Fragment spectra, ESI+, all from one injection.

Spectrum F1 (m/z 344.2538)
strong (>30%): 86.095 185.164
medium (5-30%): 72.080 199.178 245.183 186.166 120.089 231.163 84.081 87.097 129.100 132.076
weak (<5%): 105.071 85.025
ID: [M+H]+ of C17H33N3O4; a weak lead is Val-Leu-Ile, CCC(C)C(NC(=O)C(CC(C)C)NC(=O)C(N)C(C)C)C(=O)O or something close to it. Retention time: 189 s.
Fragment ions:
- 72.080 = C4H10N+
- 84.081 = C5H10N+
- 86.095 = C5H12N+
- 132.076 = C4H10N3O2+
- 185.164 = C10H21N2O+
- 199.178 = C11H23N2O+
- 245.183 = C12H25N2O3+ loss of C5H9NO
Structure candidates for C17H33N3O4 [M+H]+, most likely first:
- Val-Ile-Ile, CCC(C)C(NC(=O)C(NC(=O)C(N)C(C)C)C(C)CC)C(=O)O 0.06
- Val-Ile-Leu, CCC(C)C(NC(=O)C(N)C(C)C)C(=O)NC(CC(C)C)C(=O)O 0.04
- Val-Leu-Ile, CCC(C)C(NC(=O)C(CC(C)C)NC(=O)C(N)C(C)C)C(=O)O 0.03
- something else 0.87

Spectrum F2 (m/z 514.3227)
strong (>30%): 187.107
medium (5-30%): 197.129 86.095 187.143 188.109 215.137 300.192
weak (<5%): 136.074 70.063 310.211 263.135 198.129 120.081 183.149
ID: Ion formula probably C24H44N5O7+. Retention time: 192 s.
Fragment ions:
- 86.095 = C5H12N+
- 136.074 = C8H10NO+
- 187.107 = C8H15N2O3+
- 187.143 = C9H19N2O2+
- 215.137 = C10H19N2O3+

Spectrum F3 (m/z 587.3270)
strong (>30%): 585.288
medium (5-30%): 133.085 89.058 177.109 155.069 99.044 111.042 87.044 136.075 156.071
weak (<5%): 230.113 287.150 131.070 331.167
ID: The ion is C26H51O14+. A better scan would help confirm this. Much of the strong signal is not assigned to this ion. Retention time: 196 s.

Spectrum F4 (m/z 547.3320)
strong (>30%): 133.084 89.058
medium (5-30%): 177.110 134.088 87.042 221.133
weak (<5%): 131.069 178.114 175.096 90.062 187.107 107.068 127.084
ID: [M+H]+ of C24H50O13, probably dodecaethylene glycol, OCCOCCOCCOCCOCCOCCOCCOCCOCCOCCOCCOCCO. Retention time: 197 s.
Fragment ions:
- 89.058 = C4H9O2+
- 131.069 = C6H11O3+
- 133.084 = C6H13O3+
- 177.110 = C8H17O4+
Structure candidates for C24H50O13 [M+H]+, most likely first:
- dodecaethylene glycol, OCCOCCOCCOCCOCCOCCOCCOCCOCCOCCOCCOCCO 0.81
- something else 0.19

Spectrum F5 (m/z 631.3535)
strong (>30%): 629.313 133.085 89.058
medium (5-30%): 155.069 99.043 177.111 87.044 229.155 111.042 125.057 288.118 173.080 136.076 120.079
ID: Ion formula probably C28H55O15+. Retention time: 201 s.
Fragment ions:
- 87.044 = C4H7O2+
- 89.058 = C4H9O2+
- 99.043 = C5H7O2+
- 133.085 = C6H13O3+
- 155.069 = C8H11O3+
- 173.080 = C8H13O4+
- 177.111 = C8H17O4+
- 229.155 = C16H21O+
Structure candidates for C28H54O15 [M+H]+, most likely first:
- OCCOCCOCCOCCOCCOCCOC1COC2C(OCCOCCOCCOCCOCCO)COC12 (in silico) 0.05
- O=C(O)CCCCC(=O)OCCOCCOCCOCCOCCOCCOCCOCCOCCOCCOCCO 0.04
- O=C(CCCCC(=O)OCCOCCOCCOCCOCCOCCO)OCCOCCOCCOCCOCCO (in silico) 0.03
- something else 0.88

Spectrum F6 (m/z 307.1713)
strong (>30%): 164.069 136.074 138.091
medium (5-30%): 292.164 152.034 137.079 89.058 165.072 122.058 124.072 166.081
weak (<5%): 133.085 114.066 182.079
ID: Low-mass fragments fit 138.091 C8H12NO+, 89.058 C4H9O2+. No formula scored well. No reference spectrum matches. Retention time: 202 s.

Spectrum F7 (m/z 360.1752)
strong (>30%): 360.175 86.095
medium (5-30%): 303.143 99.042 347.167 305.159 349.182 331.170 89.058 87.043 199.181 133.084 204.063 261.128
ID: Low-mass fragments fit 89.058 C4H9O2+, 87.043 C4H7O2+, 86.095 C5H12N+. Commonly read as 89.058 (polyethylene glycol unit), 86.095 (leucine or isoleucine immonium), though other structures fit. No formula scored well. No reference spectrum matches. Retention time: 205 s.

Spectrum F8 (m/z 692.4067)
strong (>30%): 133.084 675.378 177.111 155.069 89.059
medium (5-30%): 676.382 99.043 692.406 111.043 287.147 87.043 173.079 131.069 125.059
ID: Ion formula probably C30H62NO16+. Retention time: 205 s.
Fragment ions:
- 87.043 = C4H7O2+
- 89.059 = C4H9O2+
- 99.043 = C5H7O2+
- 111.043 = C6H7O2+
- 125.059 = C7H9O2+
- 131.069 = C6H11O3+
- 133.084 = C6H13O3+
- 155.069 = C8H11O3+
- 173.079 = C8H13O4+
- 177.111 = C8H17O4+
- 287.147 = C14H23O6+
- 675.378 = C30H59O16+ loss of NH3
- 692.406 = precursor

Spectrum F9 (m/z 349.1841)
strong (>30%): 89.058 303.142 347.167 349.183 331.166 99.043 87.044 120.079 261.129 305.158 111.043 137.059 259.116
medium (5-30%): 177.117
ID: Low-mass fragments fit 120.079 C8H10N+, 87.044 C4H7O2+. Commonly read as 120.079 (phenylalanine immonium), though other structures fit. No formula scored well. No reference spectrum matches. Retention time: 205 s.

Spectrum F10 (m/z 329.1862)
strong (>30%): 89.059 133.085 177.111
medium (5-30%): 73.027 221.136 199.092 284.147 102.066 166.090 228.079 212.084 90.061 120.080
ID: Tentatively labetalol, CC(CCc1ccccc1)NCC(O)c1ccc(O)c(C(N)=O)c1 (C19H24N2O3, [M+H]+). A better scan would help confirm this. Retention time: 207 s.
Fragment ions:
- 73.027 = C3H5O2+
- 120.080 = C8H10N+
Structure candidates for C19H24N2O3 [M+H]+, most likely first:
- labetalol, CC(CCc1ccccc1)NCC(O)c1ccc(O)c(C(N)=O)c1 0.51
- something else 0.49

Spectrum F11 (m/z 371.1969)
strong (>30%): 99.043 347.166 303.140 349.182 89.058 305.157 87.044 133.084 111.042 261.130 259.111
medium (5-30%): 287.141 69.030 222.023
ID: Low-mass fragments fit 87.044 C4H7O2+. No formula scored well. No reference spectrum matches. Retention time: 210 s.

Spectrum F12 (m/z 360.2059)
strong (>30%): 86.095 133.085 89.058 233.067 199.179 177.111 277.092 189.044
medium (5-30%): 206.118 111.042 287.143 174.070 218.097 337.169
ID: Low-mass fragments fit 89.058 C4H9O2+, 86.095 C5H12N+. Commonly read as 89.058 (polyethylene glycol unit), 86.095 (leucine or isoleucine immonium), though other structures fit. No formula scored well. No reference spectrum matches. Retention time: 210 s.

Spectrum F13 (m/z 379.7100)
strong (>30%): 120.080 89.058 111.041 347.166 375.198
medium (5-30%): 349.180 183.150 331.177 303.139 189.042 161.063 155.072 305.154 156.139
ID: Low-mass fragments fit 120.080 C8H10N+, 89.058 C4H9O2+. Commonly read as 120.080 (phenylalanine immonium), 89.058 (polyethylene glycol unit), though other structures fit. No formula scored well. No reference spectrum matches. Retention time: 210 s.

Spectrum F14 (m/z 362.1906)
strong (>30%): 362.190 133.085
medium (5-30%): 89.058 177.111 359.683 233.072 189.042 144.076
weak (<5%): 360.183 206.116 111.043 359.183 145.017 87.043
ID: Low-mass fragments fit 89.058 C4H9O2+, 87.043 C4H7O2+. Commonly read as 89.058 (polyethylene glycol unit), though other structures fit. No formula scored well. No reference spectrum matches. Retention time: 211 s.

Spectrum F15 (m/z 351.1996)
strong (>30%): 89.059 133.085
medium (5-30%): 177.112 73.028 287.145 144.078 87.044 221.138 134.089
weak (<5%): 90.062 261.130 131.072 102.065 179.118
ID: Low-mass fragments fit 133.085 C6H13O3+, 89.059 C4H9O2+, 87.044 C4H7O2+, 73.028 C3H5O2+. Commonly read as 133.085 (polyethylene glycol unit), 89.059 (polyethylene glycol unit), though other structures fit. No formula scored well. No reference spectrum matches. Retention time: 211 s.

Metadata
Sample origin: Homo sapiens
Mass spectrometer: maXis
Preparation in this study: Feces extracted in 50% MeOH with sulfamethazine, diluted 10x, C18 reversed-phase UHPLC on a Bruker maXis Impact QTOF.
Sample: treatment: no buffer; method: C18 RP-UHPLC, Bruker maXis Impact; extract: 50% methanol; clinical group: HIV infection with opioid and methamphetamine addiction; material: feces
Project: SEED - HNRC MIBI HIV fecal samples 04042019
Keywords: CMI, SEED, HIV, fecal, Human
Repository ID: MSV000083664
